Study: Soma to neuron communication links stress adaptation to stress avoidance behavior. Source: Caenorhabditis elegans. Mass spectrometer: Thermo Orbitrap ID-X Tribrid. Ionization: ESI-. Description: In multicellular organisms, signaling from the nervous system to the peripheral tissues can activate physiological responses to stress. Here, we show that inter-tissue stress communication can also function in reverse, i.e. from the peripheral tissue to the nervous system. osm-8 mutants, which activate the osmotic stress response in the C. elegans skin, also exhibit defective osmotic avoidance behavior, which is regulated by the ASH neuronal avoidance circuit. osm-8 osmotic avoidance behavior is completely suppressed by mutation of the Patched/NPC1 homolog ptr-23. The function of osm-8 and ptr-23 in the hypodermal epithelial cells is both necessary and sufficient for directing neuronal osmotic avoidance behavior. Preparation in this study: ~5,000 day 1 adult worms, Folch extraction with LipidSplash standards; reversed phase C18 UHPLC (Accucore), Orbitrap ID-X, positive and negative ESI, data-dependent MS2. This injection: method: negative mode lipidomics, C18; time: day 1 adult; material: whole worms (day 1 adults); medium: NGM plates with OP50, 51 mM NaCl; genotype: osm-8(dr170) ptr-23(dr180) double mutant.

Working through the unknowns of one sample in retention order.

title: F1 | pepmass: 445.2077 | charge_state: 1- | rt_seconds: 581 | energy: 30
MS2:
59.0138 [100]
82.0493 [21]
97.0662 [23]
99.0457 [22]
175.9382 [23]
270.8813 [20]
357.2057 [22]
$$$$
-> Best ion formula, uncertain: C21H33O10-. A better scan would help confirm this. (p = 0.89) The spectrum may be mixed.
Annotated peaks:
  99.0457 C5H7O2-
  97.0662 C6H9O-
  59.0138 C2H3O2-

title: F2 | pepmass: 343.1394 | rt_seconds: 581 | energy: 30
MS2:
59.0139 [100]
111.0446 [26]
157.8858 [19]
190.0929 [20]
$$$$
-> Best ion formula, uncertain: C16H23O8-. (p = 0.89) The spectrum may be mixed.
Annotated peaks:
  111.0446 C6H7O2-
  59.0139 C2H3O2-

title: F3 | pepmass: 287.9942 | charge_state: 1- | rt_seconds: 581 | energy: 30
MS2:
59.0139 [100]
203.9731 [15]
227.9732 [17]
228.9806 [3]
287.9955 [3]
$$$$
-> Tentative formulas, best first: C8H8N3O5P2- (96% of fragment height); C6H11NO8PS- (90% of fragment height). If right, neutral C8H9N3O5P2, [M-H]-. Under C8H8N3O5P2-: assigned ions: 227.9732 C6H4N3O3P2-, 203.9731 C4H4N3O3P2-, 59.0139 C2H3O2-. Losses from the precursor: C2H4O2 to 227.9732.

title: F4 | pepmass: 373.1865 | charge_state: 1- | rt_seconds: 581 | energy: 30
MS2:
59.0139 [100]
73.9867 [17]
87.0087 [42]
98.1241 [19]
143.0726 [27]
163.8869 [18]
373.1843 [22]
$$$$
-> The ion is C18H29O8-. A better scan would help confirm this. (p = 0.96).
Annotated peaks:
  373.1843 C18H29O8- (precursor)
  87.0087 C3H3O3-
  59.0139 C2H3O2-

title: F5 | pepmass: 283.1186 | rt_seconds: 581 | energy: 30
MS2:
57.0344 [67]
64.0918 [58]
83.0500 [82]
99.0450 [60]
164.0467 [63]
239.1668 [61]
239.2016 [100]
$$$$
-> Best ion formula, uncertain: C14H19O6-. A better scan would help confirm this. The spectrum may be mixed.

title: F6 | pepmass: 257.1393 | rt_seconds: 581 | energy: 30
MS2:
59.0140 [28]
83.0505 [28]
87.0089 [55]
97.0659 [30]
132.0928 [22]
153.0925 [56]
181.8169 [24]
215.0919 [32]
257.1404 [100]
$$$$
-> Best ion formula, uncertain: C13H21O5-. (p = 0.82) The spectrum may be mixed.
Annotated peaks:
  257.1404 C13H21O5- (precursor)
  215.0919 C10H15O5- (loss of C3H6)
  153.0925 C9H13O2-
  97.0659 C6H9O-
  87.0089 C3H3O3-
  83.0505 C5H7O-
  59.0140 C2H3O2-
Ranked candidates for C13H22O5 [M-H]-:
  3,7-dihydroxy-4,8-dimethyl-5-oxoundec-10-enoic acid, C=CCC(C)C(O)CC(=O)C(C)C(O)CC(=O)O 0.08
  9-acetyloxy-2,4-dimethyl-5-oxononanoic acid, CC(=O)OCCCCC(=O)C(C)CC(C)C(=O)O 0.04
  not listed 0.88

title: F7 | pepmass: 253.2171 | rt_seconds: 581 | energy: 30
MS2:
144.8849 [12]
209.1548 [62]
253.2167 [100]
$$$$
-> Ion C16H29O2-, likely [M-H]- of C16H30O2; structure open. A better scan would help confirm this. (p = 0.75) The spectrum may be mixed.
Annotated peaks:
  253.2167 C16H29O2- (precursor)
  209.1548 C13H21O2- (loss of C3H8)

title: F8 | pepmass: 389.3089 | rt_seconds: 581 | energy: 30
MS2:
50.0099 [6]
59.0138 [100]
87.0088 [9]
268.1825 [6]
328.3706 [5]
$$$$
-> Tentative formulas, best first: C22H45O3S- (64% of fragment height). The spectrum may be mixed.
